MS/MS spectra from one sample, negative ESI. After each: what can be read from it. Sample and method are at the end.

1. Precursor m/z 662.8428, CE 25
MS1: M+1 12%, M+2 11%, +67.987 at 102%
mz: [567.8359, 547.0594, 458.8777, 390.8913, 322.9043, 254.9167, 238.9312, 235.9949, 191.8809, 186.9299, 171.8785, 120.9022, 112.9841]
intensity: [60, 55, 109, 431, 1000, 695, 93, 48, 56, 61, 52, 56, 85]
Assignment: Reads as inorganic or metal-containing ion. Eluted at 20.6 min.

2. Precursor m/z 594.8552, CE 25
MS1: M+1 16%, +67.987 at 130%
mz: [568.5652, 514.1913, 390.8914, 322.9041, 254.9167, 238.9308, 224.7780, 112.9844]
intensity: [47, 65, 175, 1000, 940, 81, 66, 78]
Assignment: Reads as inorganic or metal-containing ion. Eluted at 20.6 min.

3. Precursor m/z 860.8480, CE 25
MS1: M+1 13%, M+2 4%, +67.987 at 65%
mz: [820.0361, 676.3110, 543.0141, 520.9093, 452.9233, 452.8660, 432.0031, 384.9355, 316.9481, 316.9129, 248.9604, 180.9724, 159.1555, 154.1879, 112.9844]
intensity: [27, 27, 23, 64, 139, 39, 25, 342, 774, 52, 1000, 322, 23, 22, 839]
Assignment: Probably not a sample metabolite as such: salt cluster ion, C13H9O22F6Na10-. Eluted at 20.6 min.

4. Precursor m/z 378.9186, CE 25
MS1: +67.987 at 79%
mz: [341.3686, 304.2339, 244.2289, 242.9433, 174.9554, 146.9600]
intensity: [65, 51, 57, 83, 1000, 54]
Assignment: Reads as inorganic or metal-containing ion. Eluted at 20.6 min.

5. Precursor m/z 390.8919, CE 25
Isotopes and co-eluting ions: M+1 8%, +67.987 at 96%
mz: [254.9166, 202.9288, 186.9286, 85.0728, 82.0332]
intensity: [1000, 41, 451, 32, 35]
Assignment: Reads as inorganic or metal-containing ion. Eluted at 20.6 min.

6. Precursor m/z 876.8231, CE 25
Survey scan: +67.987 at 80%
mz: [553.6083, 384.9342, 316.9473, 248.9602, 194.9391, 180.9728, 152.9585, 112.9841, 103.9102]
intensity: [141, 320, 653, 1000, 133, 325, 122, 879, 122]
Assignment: Probably not a sample metabolite as such: salt cluster ion, C13H13O26Na11K-. Eluted at 20.6 min.

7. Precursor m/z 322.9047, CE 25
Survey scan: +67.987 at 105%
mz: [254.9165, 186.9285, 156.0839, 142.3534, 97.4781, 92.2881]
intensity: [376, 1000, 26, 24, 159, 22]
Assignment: Reads as inorganic or metal-containing ion. This scan alone may not settle the call. Eluted at 20.6 min.

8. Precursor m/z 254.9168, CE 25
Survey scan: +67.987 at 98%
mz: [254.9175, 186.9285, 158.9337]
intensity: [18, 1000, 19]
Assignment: Reads as inorganic or metal-containing ion. This scan alone may not settle the call. Eluted at 20.6 min.

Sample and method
Organism: Homo sapiens
Instrument: Thermo Q Exactive Orbitrap
Sample: a blank or control run
Method: negative ion mode
Medium: DMEM with 10% fetal bovine serum
Material: renal cancer cells
Extract: methanol-chloroform lipid extraction
Genotype: control shRNA (shNC)
Strain: RCC4
Data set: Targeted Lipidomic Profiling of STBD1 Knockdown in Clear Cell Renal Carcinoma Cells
